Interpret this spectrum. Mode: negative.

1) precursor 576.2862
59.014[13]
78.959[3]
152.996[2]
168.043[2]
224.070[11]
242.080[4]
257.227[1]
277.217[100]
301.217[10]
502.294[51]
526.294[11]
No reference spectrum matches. Candidate ion formulas, none certain: C27H48NO8P2- 0.65. The first would be C27H49NO8P2 as [M-H]-. Under C27H48NO8P2-: fragment formulas: 301.217 C20H29O2-, 277.217 C18H29O2-, 224.070 C7H15NO5P-, 59.014 C2H3O2-.
